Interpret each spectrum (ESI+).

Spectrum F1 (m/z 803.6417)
picco 386.3495 int. 0.084 | picco 385.3460 int. 0.490 | picco 375.2485 int. 0.111 | picco 374.2453 int. 1.000 | picco 368.3374 int. 0.081 | picco 367.3356 int. 0.491 | picco 356.2347 int. 0.525 | picco 320.2583 int. 0.130 | picco 314.2244 int. 0.100 | picco 279.2304 int. 0.128 | picco 278.2476 int. 0.147 | picco 261.2213 int. 0.090 | picco 213.1636 int. 0.073 C16H21+ | picco 184.0732 int. 0.517 | picco 173.1323 int. 0.091 C13H17+ | picco 161.1318 int. 0.079 | picco 159.1167 int. 0.197 C12H15+ | picco 149.1324 int. 0.080 C11H17+ | picco 147.1169 int. 0.093 C11H15+ | picco 145.1013 int. 0.110 C11H13+ | picco 135.1169 int. 0.097 C10H15+ | picco 133.1014 int. 0.082 C10H13+ | picco 131.0856 int. 0.084 C10H11+ | picco 123.1167 int. 0.082 C9H15+ | picco 121.1013 int. 0.095 C9H13+ | picco 109.1014 int. 0.140 C8H13+ | picco 107.0858 int. 0.095 C8H11+ | picco 105.0702 int. 0.163 C8H9+ | picco 100.1124 int. 0.073 C6H14N+ | picco 95.0860 int. 0.265 C7H11+ | picco 93.0704 int. 0.087 C7H9+ | picco 86.0971 int. 0.084 C5H12N+ | picco 81.0705 int. 0.250 C6H9+ | picco 69.0706 int. 0.084 C5H9+ | picco 67.0550 int. 0.111 C5H7+ | picco 59.0611 int. 0.544 C2H7N2+
Call: Tentative composition C46H89N2NaO5P+. This ion alone may not settle the call. RT 10.6 min.

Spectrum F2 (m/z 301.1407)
picco 301.1411 int. 1.000 C13H21N2O6+ (precursor) | picco 121.9969 int. 0.012 | picco 121.0653 int. 0.013 C8H9O+ | picco 106.0656 int. 0.056 C7H8N+ | picco 105.0696 int. 0.010 C8H9+ | picco 102.0920 int. 0.023 C5H12NO+ | picco 90.9771 int. 0.014 | picco 89.0599 int. 0.014 C4H9O2+ | picco 88.1126 int. 0.014 C5H14N+ | picco 82.9524 int. 0.010 | picco 80.9485 int. 0.011 | picco 69.9134 int. 0.009 | picco 59.0611 int. 0.016 C2H7N2+ | picco 52.9631 int. 0.008
Call: Tentative composition C13H21N2O6+. The call may need more than this one scan. RT 10.6 min.

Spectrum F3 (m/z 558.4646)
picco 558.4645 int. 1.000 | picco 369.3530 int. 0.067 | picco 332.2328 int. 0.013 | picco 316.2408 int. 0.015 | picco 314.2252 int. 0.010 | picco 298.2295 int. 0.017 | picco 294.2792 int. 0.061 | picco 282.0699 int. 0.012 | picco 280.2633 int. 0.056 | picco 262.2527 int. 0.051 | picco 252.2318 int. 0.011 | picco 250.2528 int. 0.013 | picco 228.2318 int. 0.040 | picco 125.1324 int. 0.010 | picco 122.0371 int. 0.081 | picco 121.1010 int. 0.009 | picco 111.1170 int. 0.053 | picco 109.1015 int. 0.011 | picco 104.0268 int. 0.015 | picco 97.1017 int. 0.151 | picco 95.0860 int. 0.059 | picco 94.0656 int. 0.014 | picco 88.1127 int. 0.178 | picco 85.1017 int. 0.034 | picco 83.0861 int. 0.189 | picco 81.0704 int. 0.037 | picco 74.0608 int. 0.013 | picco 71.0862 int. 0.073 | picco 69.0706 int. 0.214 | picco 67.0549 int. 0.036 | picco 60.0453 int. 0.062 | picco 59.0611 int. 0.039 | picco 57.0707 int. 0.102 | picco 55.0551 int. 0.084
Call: By mass alone: 111.1170 C8H15+, 109.1015 C8H13+, 97.1017 C7H13+, 95.0860 C7H11+, 94.0656 C6H8N+, 88.1127 C5H14N+, 85.1017 C6H13+, 83.0861 C6H11+, 81.0704 C6H9+, 74.0608 C3H8NO+, 71.0862 C5H11+, 69.0706 C5H9+, 67.0549 C5H7+, 60.0453 C2H6NO+, 59.0611 C2H7N2+, 57.0707 C4H9+, 55.0551 C4H7+. Tentative formulas, best first: C32H65NO4P+ (96% of fragment height). RT 10.6 min.

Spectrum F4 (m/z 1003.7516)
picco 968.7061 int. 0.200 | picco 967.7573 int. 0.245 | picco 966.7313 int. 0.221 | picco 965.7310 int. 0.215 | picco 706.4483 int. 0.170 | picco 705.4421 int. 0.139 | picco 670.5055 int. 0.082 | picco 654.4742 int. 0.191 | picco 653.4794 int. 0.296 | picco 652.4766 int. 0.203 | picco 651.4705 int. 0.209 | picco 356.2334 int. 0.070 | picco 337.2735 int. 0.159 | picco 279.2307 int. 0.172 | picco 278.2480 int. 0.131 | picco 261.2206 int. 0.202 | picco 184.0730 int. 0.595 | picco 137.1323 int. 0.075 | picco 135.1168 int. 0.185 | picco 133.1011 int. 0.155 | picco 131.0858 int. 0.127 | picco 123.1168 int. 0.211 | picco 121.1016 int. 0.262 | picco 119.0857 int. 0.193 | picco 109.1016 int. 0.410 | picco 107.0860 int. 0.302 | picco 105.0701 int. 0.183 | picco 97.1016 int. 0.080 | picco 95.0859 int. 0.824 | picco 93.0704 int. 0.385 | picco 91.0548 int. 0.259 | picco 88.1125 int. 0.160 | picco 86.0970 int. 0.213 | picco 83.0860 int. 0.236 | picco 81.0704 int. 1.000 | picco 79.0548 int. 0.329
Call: By mass alone: 137.1323 C10H17+, 135.1168 C10H15+, 133.1011 C10H13+, 131.0858 C10H11+, 123.1168 C9H15+, 121.1016 C9H13+, 119.0857 C9H11+, 109.1016 C8H13+, 107.0860 C8H11+, 105.0701 C8H9+, 97.1016 C7H13+, 95.0859 C7H11+, 93.0704 C7H9+, 91.0548 C7H7+, 88.1125 C5H14N+, 86.0970 C5H12N+, 83.0860 C6H11+, 81.0704 C6H9+, 79.0548 C6H7+. Often a marker: 91.0548 (benzyl or tropylium); isomers are possible. RT 10.6 min.

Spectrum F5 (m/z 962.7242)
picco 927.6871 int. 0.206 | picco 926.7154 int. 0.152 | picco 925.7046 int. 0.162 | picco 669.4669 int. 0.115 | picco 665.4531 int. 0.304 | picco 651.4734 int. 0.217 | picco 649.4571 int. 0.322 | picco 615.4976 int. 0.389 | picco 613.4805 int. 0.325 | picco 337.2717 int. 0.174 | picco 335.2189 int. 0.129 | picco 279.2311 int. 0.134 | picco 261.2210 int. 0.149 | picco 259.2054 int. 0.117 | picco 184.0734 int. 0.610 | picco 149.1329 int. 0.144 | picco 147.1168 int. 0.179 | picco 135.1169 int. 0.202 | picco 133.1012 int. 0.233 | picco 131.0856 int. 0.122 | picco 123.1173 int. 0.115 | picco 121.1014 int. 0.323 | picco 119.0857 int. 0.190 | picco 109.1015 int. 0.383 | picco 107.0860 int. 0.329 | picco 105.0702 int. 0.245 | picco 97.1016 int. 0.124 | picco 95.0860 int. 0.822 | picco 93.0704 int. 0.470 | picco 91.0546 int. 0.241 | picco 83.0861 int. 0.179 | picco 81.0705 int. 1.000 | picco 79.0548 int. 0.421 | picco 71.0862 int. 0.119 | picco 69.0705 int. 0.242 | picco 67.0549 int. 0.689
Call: Neutral losses: H2O + NH3 to 927.6871. By mass alone: 149.1329 C11H17+, 147.1168 C11H15+, 135.1169 C10H15+, 133.1012 C10H13+, 131.0856 C10H11+, 123.1173 C9H15+, 121.1014 C9H13+, 119.0857 C9H11+, 109.1015 C8H13+, 107.0860 C8H11+, 105.0702 C8H9+, 97.1016 C7H13+, 95.0860 C7H11+, 93.0704 C7H9+, 91.0546 C7H7+, 83.0861 C6H11+, 81.0705 C6H9+, 79.0548 C6H7+, 71.0862 C5H11+, 69.0705 C5H9+, 67.0549 C5H7+. Often a marker: 91.0546 (benzyl or tropylium); isomers are possible. RT 10.6 min.

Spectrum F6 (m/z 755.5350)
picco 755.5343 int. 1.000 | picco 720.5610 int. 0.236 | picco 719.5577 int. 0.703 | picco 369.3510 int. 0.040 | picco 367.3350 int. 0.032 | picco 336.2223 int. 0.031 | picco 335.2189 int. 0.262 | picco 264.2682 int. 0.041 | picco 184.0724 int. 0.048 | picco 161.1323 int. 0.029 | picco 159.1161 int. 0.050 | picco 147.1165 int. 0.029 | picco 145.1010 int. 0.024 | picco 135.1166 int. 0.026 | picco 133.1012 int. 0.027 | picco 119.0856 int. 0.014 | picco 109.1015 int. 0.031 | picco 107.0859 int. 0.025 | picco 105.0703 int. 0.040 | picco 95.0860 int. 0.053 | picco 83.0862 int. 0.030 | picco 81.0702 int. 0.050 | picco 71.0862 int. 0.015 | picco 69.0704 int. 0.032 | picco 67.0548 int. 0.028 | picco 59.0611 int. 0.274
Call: By mass alone: 105.0703 C8H9+, 95.0860 C7H11+, 81.0702 C6H9+, 59.0611 C2H7N2+. RT 10.6 min.

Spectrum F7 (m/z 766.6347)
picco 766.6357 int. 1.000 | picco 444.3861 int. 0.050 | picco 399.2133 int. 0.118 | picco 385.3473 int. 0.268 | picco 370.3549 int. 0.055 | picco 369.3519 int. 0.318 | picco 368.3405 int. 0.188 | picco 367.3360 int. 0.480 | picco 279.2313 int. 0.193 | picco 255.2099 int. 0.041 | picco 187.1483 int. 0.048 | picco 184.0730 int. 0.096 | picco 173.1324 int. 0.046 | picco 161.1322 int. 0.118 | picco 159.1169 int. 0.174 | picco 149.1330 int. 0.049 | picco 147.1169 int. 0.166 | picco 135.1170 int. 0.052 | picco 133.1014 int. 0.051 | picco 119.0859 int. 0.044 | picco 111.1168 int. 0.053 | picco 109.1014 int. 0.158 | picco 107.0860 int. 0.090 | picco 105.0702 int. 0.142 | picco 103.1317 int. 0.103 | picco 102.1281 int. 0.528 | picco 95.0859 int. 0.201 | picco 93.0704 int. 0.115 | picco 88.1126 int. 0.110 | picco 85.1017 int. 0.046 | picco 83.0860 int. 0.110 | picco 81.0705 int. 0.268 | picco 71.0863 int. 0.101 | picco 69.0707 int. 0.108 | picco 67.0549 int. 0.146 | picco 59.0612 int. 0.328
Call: By mass alone: 173.1324 C13H17+, 159.1169 C12H15+, 149.1330 C11H17+, 147.1169 C11H15+, 135.1170 C10H15+, 133.1014 C10H13+, 119.0859 C9H11+, 111.1168 C8H15+, 109.1014 C8H13+, 107.0860 C8H11+, 105.0702 C8H9+, 102.1281 C6H16N+, 95.0859 C7H11+, 93.0704 C7H9+, 88.1126 C5H14N+, 85.1017 C6H13+, 83.0860 C6H11+, 81.0705 C6H9+, 71.0863 C5H11+, 69.0707 C5H9+, 67.0549 C5H7+, 59.0612 C2H7N2+. RT 10.6 min.

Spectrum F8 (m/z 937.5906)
picco 937.5898 int. 0.024 C50H86N2O12P+ (precursor) | picco 920.5798 int. 0.052 | picco 919.5816 int. 0.188 C50H84N2O11P+ (H2O lost) | picco 918.5829 int. 0.040 | picco 185.0772 int. 0.056 | picco 184.0733 int. 1.000 | picco 124.9999 int. 0.126 C2H6O4P+ | picco 104.1074 int. 0.062 C5H14NO+ | picco 95.0860 int. 0.025 | picco 86.0970 int. 0.215 C5H12N+ | picco 81.0704 int. 0.029
Call: Tentative composition C50H86N2O12P+. Likely class: Glycerophospholipids. RT 10.6 min.

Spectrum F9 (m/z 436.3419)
picco 279.1591 int. 0.052 C16H23O4+ | picco 167.0338 int. 0.173 C8H7O4+ | picco 150.0269 int. 0.041 | picco 149.0233 int. 1.000 C8H5O3+ | picco 113.1331 int. 0.025 | picco 71.0862 int. 0.164 C5H11+ | picco 57.0707 int. 0.070 C4H9+
Call: Ion C26H46NO4+, likely [M+NH4]+ of C26H42O4; structure open. Likely class: Benzene and substituted derivatives. RT 10.7 min.
Chance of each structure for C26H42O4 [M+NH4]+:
Dinonyl phthalate, CCCCCCCCCOC(=O)c1ccccc1C(=O)OCCCCCCCCC (11%)
Octyl decyl phthalate, CCCCCCCCCCOC(=O)c1ccccc1C(=O)OCCCCCCCC (5%)
1-O-heptyl 2-O-undecyl benzene-1,2-dicarboxylate, CCCCCCCCCCCOC(=O)c1ccccc1C(=O)OCCCCCCC (4%)
bis(2-ethylheptyl) benzene-1,2-dicarboxylate, CCCCCC(CC)COC(=O)c1ccccc1C(=O)OCC(CC)CCCCC (3%)
none of these (77%)

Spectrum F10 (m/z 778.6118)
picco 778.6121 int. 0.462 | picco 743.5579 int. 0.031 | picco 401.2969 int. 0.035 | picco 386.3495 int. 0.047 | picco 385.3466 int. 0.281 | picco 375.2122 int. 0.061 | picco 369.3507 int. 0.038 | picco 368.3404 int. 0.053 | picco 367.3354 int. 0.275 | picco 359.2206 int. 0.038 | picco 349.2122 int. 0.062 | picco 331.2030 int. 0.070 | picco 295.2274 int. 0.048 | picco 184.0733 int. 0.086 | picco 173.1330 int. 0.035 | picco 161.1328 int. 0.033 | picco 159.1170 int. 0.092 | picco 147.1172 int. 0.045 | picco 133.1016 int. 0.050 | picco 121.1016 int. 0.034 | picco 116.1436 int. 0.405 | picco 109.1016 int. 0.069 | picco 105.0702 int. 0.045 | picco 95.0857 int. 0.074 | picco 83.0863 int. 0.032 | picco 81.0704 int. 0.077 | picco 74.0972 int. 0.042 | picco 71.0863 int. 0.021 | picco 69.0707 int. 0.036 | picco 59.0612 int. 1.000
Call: Tentative composition C44H85NNaO8+. This ion alone may not settle the call. RT 10.7 min.

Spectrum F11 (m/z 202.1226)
picco 202.1225 int. 1.000 C13H16NO+ (precursor) | picco 175.0948 int. 0.031 | picco 174.0912 int. 0.412 C11H12NO+ (C2H4 lost) | picco 173.0833 int. 0.014 | picco 145.0881 int. 0.011 | picco 102.0916 int. 0.013
Call: [M+H]+ of C13H15NO; best candidate, uncertain: 6-ethoxy-2,4-dimethylquinoline, CCOc1ccc2nc(C)cc(C)c2c1. RT 10.7 min.
Chance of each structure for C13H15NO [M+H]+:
6-ethoxy-2,4-dimethylquinoline, CCOc1ccc2nc(C)cc(C)c2c1 (66%)
none of these (34%)

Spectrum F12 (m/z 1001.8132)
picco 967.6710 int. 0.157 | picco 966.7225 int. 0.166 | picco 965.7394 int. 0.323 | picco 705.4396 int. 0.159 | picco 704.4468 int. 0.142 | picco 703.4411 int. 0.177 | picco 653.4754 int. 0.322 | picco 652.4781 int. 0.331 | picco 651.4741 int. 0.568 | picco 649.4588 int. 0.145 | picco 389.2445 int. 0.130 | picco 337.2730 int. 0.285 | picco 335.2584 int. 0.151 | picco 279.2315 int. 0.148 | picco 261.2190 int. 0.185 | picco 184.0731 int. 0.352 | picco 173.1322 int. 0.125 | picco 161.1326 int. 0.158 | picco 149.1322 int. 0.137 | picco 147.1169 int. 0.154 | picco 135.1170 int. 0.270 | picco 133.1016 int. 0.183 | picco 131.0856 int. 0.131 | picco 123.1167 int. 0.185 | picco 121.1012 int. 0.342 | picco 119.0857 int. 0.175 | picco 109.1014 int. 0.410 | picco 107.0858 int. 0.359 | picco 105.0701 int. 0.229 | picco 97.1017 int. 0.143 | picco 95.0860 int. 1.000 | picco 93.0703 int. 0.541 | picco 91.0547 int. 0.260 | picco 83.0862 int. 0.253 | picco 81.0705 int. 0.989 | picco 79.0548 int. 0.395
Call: By mass alone: 161.1326 C12H17+, 149.1322 C11H17+, 147.1169 C11H15+, 135.1170 C10H15+, 133.1016 C10H13+, 131.0856 C10H11+, 123.1167 C9H15+, 121.1012 C9H13+, 119.0857 C9H11+, 109.1014 C8H13+, 107.0858 C8H11+, 105.0701 C8H9+, 97.1017 C7H13+, 95.0860 C7H11+, 93.0703 C7H9+, 91.0547 C7H7+, 83.0862 C6H11+, 81.0705 C6H9+, 79.0548 C6H7+. Often a marker: 91.0547 (benzyl or tropylium); isomers are possible. RT 10.7 min.

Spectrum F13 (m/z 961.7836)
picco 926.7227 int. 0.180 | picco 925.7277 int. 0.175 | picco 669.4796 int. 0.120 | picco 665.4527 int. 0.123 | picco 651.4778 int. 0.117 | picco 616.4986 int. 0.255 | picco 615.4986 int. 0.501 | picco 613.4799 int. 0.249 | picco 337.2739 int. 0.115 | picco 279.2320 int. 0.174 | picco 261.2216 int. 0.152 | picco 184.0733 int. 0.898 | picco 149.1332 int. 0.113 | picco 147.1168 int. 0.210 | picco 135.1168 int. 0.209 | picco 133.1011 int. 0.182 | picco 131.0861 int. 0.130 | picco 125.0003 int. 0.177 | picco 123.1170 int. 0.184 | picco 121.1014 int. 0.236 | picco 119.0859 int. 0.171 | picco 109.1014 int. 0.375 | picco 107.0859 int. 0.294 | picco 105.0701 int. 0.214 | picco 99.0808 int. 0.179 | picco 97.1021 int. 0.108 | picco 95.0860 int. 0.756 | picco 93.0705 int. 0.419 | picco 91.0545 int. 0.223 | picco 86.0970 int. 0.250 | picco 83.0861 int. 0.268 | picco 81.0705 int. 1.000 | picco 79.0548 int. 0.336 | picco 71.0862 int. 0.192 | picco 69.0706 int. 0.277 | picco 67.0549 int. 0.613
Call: By mass alone: 149.1332 C11H17+, 147.1168 C11H15+, 135.1168 C10H15+, 133.1011 C10H13+, 131.0861 C10H11+, 123.1170 C9H15+, 121.1014 C9H13+, 119.0859 C9H11+, 109.1014 C8H13+, 107.0859 C8H11+, 105.0701 C8H9+, 97.1021 C7H13+, 95.0860 C7H11+, 93.0705 C7H9+, 91.0545 C7H7+, 86.0970 C5H12N+, 83.0861 C6H11+, 81.0705 C6H9+, 79.0548 C6H7+, 71.0862 C5H11+, 69.0706 C5H9+, 67.0549 C5H7+. Often a marker: 91.0545 (benzyl or tropylium); isomers are possible. RT 10.7 min.

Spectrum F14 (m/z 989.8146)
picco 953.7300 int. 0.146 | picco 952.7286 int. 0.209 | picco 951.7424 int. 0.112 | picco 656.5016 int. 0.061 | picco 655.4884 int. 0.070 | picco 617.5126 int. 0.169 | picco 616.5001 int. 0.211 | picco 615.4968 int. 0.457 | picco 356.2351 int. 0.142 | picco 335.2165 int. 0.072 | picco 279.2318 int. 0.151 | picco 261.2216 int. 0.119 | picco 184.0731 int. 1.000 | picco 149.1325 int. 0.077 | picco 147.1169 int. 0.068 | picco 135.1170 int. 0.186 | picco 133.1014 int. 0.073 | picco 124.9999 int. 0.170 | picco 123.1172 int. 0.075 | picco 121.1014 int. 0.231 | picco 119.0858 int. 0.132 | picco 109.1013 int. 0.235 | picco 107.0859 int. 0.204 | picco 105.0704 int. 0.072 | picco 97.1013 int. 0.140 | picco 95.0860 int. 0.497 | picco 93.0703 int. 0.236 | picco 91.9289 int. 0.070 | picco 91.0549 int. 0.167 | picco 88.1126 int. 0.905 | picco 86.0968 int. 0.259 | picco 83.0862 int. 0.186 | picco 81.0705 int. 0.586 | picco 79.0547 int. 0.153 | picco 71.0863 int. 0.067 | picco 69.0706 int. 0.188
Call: By mass alone: 149.1325 C11H17+, 147.1169 C11H15+, 135.1170 C10H15+, 133.1014 C10H13+, 123.1172 C9H15+, 121.1014 C9H13+, 119.0858 C9H11+, 109.1013 C8H13+, 107.0859 C8H11+, 105.0704 C8H9+, 97.1013 C7H13+, 95.0860 C7H11+, 93.0703 C7H9+, 91.0549 C7H7+, 88.1126 C5H14N+, 86.0968 C5H12N+, 83.0862 C6H11+, 81.0705 C6H9+, 79.0547 C6H7+, 71.0863 C5H11+, 69.0706 C5H9+. Often a marker: 91.0549 (benzyl or tropylium); isomers are possible. RT 10.7 min.

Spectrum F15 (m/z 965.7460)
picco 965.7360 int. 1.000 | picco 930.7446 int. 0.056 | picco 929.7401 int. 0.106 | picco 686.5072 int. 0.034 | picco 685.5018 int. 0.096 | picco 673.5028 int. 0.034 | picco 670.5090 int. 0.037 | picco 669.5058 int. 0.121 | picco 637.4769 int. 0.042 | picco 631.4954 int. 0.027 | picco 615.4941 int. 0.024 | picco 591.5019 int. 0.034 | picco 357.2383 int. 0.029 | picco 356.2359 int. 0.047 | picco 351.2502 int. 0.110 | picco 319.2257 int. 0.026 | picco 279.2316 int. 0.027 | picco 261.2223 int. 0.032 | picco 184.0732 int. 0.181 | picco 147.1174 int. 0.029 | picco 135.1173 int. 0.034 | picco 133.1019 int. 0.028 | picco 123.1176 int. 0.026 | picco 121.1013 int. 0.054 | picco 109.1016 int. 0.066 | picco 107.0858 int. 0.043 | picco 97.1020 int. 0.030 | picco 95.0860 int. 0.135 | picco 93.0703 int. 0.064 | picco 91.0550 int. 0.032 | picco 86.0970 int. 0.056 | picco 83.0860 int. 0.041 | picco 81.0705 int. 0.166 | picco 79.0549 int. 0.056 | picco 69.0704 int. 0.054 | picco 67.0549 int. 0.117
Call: By mass alone: 147.1174 C11H15+, 135.1173 C10H15+, 133.1019 C10H13+, 123.1176 C9H15+, 121.1013 C9H13+, 109.1016 C8H13+, 107.0858 C8H11+, 97.1020 C7H13+, 95.0860 C7H11+, 93.0703 C7H9+, 91.0550 C7H7+, 86.0970 C5H12N+, 83.0860 C6H11+, 81.0705 C6H9+, 79.0549 C6H7+, 69.0704 C5H9+, 67.0549 C5H7+. Often a marker: 91.0550 (benzyl or tropylium); isomers are possible. RT 10.7 min.

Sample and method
Species: Homo sapiens
Study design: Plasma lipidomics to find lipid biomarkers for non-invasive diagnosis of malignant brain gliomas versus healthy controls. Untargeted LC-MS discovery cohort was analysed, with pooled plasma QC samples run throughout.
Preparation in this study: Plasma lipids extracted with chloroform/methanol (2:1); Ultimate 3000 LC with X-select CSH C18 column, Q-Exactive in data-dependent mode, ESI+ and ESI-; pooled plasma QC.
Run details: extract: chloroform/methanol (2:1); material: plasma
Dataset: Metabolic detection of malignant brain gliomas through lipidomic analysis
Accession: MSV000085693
